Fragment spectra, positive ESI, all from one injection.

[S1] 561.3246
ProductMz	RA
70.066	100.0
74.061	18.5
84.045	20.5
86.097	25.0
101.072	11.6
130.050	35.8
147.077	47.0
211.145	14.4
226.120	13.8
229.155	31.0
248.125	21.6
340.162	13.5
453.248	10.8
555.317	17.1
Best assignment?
By mass alone: 147.077 C5H11N2O3+, 130.050 C5H8NO3+, 101.072 C4H9N2O+, 86.097 C5H12N+, 84.045 C4H6NO+. Retention time: 444 s.

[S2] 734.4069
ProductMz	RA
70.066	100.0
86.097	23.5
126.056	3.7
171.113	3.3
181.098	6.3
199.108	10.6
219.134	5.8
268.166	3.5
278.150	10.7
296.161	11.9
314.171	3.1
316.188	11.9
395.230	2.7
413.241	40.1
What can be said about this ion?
Best ion formula, uncertain: C35H56N7O10+. Retention time: 485 s.
Annotated peaks: 316.188 = C14H26N3O5+ | 296.161 = C14H22N3O4+ | 278.150 = C14H20N3O3+ | 219.134 = C9H19N2O4+ | 199.108 = C9H15N2O3+ | 181.098 = C9H13N2O2+ | 86.097 = C5H12N+ | 70.066 = C4H8N+

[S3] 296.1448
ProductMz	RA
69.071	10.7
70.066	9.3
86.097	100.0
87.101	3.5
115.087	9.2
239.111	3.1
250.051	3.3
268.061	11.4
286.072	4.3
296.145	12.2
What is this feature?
Candidate ion formulas, none certain: C22H18N+ (score 0.10, explains 23%). By mass alone: 115.087 C5H11N2O+, 86.097 C5H12N+. Retention time: 450 s.

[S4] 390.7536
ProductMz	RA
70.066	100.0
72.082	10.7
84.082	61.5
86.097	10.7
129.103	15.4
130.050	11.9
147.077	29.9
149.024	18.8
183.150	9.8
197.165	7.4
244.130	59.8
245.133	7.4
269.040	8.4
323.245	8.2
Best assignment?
By mass alone: 147.077 C5H11N2O3+, 130.050 C5H8NO3+, 129.103 C6H13N2O+, 86.097 C5H12N+, 84.082 C5H10N+. Retention time: 406 s.

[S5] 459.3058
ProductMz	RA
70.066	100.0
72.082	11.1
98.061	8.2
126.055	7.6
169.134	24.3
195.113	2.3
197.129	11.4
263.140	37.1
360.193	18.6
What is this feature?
By mass alone: 169.134 C9H17N2O+, 126.055 C6H8NO2+, 98.061 C5H8NO+. Retention time: 447 s.

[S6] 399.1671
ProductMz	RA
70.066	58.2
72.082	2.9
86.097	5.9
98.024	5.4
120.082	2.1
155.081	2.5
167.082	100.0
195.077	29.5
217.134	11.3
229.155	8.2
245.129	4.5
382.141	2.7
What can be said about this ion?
Likely formula C20H22N4O5 ([M+H]+, ion C20H23N4O5+). Retention time: 491 s.
Annotated peaks: 245.129 = C14H17N2O2+ | 217.134 = C13H17N2O+ | 195.077 = C9H11N2O3+ | 167.082 = C8H11N2O2+ | 98.024 = C4H4NO2+ | 86.097 = C5H12N+ | 70.066 = C4H8N+

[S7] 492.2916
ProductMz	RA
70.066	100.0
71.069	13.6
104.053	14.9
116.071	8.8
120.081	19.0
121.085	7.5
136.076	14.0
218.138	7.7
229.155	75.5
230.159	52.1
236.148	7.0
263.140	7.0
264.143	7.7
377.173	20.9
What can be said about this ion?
Likely formula C25H38N4O6 ([M+H]+, ion C25H39N4O6+). The selected precursor is its M+1 isotope peak. Retention time: 445 s.

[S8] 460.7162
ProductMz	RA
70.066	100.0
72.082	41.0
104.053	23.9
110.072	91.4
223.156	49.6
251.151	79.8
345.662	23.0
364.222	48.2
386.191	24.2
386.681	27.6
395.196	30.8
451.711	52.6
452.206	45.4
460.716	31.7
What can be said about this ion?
By mass alone: 110.072 C5H8N3+. Retention time: 492 s.

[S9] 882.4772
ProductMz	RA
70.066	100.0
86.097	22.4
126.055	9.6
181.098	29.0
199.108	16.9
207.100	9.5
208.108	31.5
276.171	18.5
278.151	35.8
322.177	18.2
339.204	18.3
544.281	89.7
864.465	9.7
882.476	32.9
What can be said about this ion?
By mass alone: 126.055 C6H8NO2+, 86.097 C5H12N+. Retention time: 467 s.

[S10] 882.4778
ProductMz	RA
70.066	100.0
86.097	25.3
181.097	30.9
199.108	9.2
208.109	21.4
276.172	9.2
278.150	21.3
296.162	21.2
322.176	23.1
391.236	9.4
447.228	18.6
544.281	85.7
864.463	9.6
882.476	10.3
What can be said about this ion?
By mass alone: 86.097 C5H12N+. Retention time: 446 s.

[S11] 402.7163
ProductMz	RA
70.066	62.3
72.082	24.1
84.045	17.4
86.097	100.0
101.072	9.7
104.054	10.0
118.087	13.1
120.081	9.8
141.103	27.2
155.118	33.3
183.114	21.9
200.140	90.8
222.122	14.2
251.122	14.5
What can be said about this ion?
By mass alone: 155.118 C8H15N2O+, 141.103 C7H13N2O+, 120.081 C8H10N+, 118.087 C5H12NO2+, 101.072 C4H9N2O+, 86.097 C5H12N+, 84.045 C4H6NO+. Retention time: 459 s.

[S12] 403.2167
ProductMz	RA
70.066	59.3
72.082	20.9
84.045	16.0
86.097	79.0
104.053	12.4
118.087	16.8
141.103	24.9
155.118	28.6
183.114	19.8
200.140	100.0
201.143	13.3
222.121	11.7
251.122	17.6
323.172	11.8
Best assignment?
By mass alone: 155.118 C8H15N2O+, 141.103 C7H13N2O+, 118.087 C5H12NO2+, 86.097 C5H12N+, 84.045 C4H6NO+. Retention time: 466 s.

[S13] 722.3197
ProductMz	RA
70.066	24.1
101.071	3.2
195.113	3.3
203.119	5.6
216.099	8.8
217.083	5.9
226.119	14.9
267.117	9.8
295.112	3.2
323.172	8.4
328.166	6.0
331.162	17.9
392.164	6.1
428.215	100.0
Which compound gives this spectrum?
Best ion formula, uncertain: C32H48N7O10S+. Retention time: 419 s.
Structure candidates for C32H47N7O10S [M+H]+, most likely first: 0.10 CS(=O)CCC(N)C(=O)NC(Cc1ccccc1)C(=O)N1CCCC1C(=O)N1CCCC1C(=O)NC(CCC(N)=O)C(=O)NC(CO)C(=O)O (in silico) | 0.90 none of these
Annotated peaks: 428.215 = C18H30N5O7+ | 392.164 = C23H18N7+ | 226.119 = C10H16N3O3+ | 217.083 = C8H13N2O5+ | 216.099 = C8H14N3O4+ | 203.119 = C12H15N2O+ | 70.066 = C4H8N+

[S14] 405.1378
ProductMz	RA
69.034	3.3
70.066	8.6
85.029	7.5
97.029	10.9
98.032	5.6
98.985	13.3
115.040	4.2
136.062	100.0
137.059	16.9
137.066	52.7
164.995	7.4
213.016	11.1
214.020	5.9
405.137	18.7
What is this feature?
Likely formula C14H22N5O7P ([M+H]+, ion C14H23N5O7P+). Likely class: Purine nucleotides. The selected precursor is its M+1 isotope peak. Retention time: 462 s.

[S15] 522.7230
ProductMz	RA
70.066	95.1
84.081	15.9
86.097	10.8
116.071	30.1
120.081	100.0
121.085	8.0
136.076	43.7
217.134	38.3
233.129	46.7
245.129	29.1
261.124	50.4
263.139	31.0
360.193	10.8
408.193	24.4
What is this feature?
By mass alone: 136.076 C8H10NO+, 120.081 C8H10N+, 116.071 C5H10NO2+, 86.097 C5H12N+, 84.081 C5H10N+. Retention time: 469 s.

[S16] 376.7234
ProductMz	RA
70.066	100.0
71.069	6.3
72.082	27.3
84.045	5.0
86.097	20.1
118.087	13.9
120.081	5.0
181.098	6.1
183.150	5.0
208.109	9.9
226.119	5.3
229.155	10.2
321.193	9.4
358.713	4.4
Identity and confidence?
By mass alone: 118.087 C5H12NO2+, 86.097 C5H12N+, 84.045 C4H6NO+. Retention time: 442 s.

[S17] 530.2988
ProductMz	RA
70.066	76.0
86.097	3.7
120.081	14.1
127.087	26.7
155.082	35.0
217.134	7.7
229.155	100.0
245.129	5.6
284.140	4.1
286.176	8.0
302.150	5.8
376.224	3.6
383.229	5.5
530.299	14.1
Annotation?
Tentatively CCC(C)C(NC(=O)C1CCCN1C(=O)CNC(=O)C1CCCN1C(=O)C(N)Cc1ccccc1)C(=O)O or a related isomer (C27H39N5O6, [M+H]+). Likely class: Polypeptides. Retention time: 453 s.
Structure candidates for C27H39N5O6 [M+H]+, most likely first: 0.27 CCC(C)C(NC(=O)C1CCCN1C(=O)CNC(=O)C1CCCN1C(=O)C(N)Cc1ccccc1)C(=O)O | 0.04 CC(C)CC(NC(=O)C1CCCN1C(=O)CNC(=O)C1CCCN1C(=O)C(N)Cc1ccccc1)C(=O)O (in silico) | 0.69 none of these
Annotated peaks: 530.299 = C27H40N5O6+ (precursor) | 383.229 = C18H31N4O5+ | 302.150 = C16H20N3O3+ | 286.176 = C13H24N3O4+ | 284.140 = C16H18N3O2+ | 245.129 = C14H17N2O2+ | 229.155 = C11H21N2O3+ | 217.134 = C13H17N2O+ | 155.082 = C7H11N2O2+ | 127.087 = C6H11N2O+ | 120.081 = C8H10N+ | 70.066 = C4H8N+

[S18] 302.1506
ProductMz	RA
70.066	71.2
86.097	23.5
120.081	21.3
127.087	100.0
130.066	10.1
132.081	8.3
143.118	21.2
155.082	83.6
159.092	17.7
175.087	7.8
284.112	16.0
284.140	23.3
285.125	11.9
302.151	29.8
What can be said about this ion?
Tentatively cyclo(tyrosyl-prolyl), O=C1NC(Cc2ccc(O)cc2)C(=O)N2CCCC12 or a related isomer (C14H16N2O3, [M+CH3CN+H]+). This ion alone may not settle the call. Retention time: 423 s.
Annotated peaks: 302.151 = C16H20N3O3+ (precursor) | 285.125 = C16H17N2O3+ loss of NH3 | 284.140 = C16H18N3O2+ loss of H2O | 175.087 = C10H11N2O+ | 159.092 = C10H11N2+ | 155.082 = C7H11N2O2+ | 143.118 = C7H15N2O+ | 132.081 = C9H10N+ | 130.066 = C9H8N+ | 127.087 = C6H11N2O+ | 120.081 = C8H10N+ | 86.097 = C5H12N+ | 70.066 = C4H8N+

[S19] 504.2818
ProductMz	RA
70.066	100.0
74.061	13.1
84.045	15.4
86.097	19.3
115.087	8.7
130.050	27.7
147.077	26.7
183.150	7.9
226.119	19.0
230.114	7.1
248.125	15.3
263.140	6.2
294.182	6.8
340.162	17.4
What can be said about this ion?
By mass alone: 147.077 C5H11N2O3+, 130.050 C5H8NO3+, 115.087 C5H11N2O+, 86.097 C5H12N+, 84.045 C4H6NO+. Retention time: 455 s.

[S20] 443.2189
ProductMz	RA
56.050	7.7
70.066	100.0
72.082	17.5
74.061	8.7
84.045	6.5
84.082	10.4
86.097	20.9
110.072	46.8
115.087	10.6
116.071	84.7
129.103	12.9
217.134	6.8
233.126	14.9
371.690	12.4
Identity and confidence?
By mass alone: 129.103 C6H13N2O+, 116.071 C5H10NO2+, 115.087 C5H11N2O+, 110.072 C5H8N3+, 86.097 C5H12N+, 84.045 C4H6NO+. Retention time: 416 s.

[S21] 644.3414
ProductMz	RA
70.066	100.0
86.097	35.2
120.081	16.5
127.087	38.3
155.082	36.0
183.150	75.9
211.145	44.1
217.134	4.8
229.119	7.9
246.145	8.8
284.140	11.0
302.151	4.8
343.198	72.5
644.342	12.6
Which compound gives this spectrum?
Likely formula C31H45N7O8 ([M+H]+, ion C31H46N7O8+). Retention time: 489 s.
Annotated peaks: 644.342 = C31H46N7O8+ (precursor) | 343.198 = C15H27N4O5+ | 302.151 = C16H20N3O3+ | 284.140 = C16H18N3O2+ | 246.145 = C10H20N3O4+ | 229.119 = C10H17N2O4+ | 217.134 = C13H17N2O+ | 211.145 = C11H19N2O2+ | 183.150 = C10H19N2O+ | 155.082 = C7H11N2O2+ | 127.087 = C6H11N2O+ | 120.081 = C8H10N+ | 86.097 = C5H12N+ | 70.066 = C4H8N+

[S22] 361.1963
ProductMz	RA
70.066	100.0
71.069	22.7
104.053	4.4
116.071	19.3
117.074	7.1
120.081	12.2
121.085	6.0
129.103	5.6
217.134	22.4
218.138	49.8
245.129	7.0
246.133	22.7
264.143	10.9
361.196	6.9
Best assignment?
Tentatively Pro-Phe-Pro, O=C(NC(Cc1ccccc1)C(=O)N1CCCC1C(=O)O)C1CCCN1 or a related isomer (C19H25N3O4, [M+H]+). Likely class: Polypeptides. The selected precursor is its M+1 isotope peak. Retention time: 414 s.

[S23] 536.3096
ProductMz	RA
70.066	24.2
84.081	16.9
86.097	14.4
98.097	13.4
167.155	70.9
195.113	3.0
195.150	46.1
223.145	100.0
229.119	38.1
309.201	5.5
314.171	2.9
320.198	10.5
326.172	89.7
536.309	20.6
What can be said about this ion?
Best ion formula, uncertain: C26H42N5O7+. Retention time: 445 s.
Annotated peaks: 536.309 = C26H42N5O7+ (precursor) | 326.172 = C15H24N3O5+ | 320.198 = C17H26N3O3+ | 229.119 = C10H17N2O4+ | 223.145 = C12H19N2O2+ | 195.150 = C11H19N2O+ | 167.155 = C10H19N2+ | 98.097 = C6H12N+ | 86.097 = C5H12N+ | 84.081 = C5H10N+ | 70.066 = C4H8N+

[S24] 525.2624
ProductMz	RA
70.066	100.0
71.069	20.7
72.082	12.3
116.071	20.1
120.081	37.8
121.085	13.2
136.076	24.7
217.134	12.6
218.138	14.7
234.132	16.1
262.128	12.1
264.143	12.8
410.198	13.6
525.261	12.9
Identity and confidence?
By mass alone: 136.076 C8H10NO+, 120.081 C8H10N+, 116.071 C5H10NO2+. Retention time: 473 s.

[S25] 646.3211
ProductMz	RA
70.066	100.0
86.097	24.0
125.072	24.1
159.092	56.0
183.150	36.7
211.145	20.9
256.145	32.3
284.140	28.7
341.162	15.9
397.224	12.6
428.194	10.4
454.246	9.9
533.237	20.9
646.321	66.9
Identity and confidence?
Best ion formula, uncertain: C30H44N7O9+. Retention time: 454 s.
Annotated peaks: 646.321 = C30H44N7O9+ (precursor) | 533.237 = C24H33N6O8+ | 284.140 = C16H18N3O2+ | 256.145 = C15H18N3O+ | 211.145 = C11H19N2O2+ | 183.150 = C10H19N2O+ | 159.092 = C10H11N2+ | 125.072 = C6H9N2O+ | 86.097 = C5H12N+ | 70.066 = C4H8N+

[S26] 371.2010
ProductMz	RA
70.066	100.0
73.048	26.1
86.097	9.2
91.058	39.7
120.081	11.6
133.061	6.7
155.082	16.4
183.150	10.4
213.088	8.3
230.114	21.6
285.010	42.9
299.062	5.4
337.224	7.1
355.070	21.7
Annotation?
By mass alone: 155.082 C7H11N2O2+, 120.081 C8H10N+, 86.097 C5H12N+. Retention time: 491 s.

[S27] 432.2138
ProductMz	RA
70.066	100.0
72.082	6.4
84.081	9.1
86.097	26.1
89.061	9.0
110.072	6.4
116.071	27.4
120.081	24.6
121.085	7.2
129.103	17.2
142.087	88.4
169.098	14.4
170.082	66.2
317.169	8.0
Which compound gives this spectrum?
Best ion formula, uncertain: C22H30N3O6+. Retention time: 418 s.
Annotated peaks: 170.082 = C8H12NO3+ | 169.098 = C8H13N2O2+ | 142.087 = C7H12NO2+ | 129.103 = C6H13N2O+ | 120.081 = C8H10N+ | 116.071 = C5H10NO2+ | 110.072 = C5H8N3+ | 86.097 = C5H12N+ | 84.081 = C5H10N+ | 72.082 = C4H10N+ | 70.066 = C4H8N+

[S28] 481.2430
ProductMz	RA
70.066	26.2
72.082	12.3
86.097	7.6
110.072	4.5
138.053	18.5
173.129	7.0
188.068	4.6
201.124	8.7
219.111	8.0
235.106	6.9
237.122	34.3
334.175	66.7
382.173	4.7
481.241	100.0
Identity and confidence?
By mass alone: 173.129 C8H17N2O2+, 110.072 C5H8N3+, 86.097 C5H12N+. Retention time: 447 s.

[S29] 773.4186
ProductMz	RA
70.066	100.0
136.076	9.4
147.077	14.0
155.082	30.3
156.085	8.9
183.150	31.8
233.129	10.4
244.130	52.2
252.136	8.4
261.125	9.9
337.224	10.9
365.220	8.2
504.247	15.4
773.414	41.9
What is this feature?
Likely formula C35H58N8O10 ([M+Na]+, ion C35H58N8NaO10+). This ion alone may not settle the call. Retention time: 439 s.
Annotated peaks: 773.414 = C35H58N8NaO10+ (precursor) | 504.247 = C24H34N5O7+ | 252.136 = C12H18N3O3+ | 233.129 = C13H17N2O2+ | 183.150 = C10H19N2O+ | 155.082 = C7H11N2O2+ | 147.077 = C5H11N2O3+ | 136.076 = C8H10NO+ | 70.066 = C4H8N+

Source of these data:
Sample origin: Pseudomonas fluorescens
Acquired on: Q Exactive
Preparation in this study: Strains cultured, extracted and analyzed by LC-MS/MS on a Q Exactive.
This injection: strain: Pf3
Dataset: Tiny Earth JGI strains Batch 1
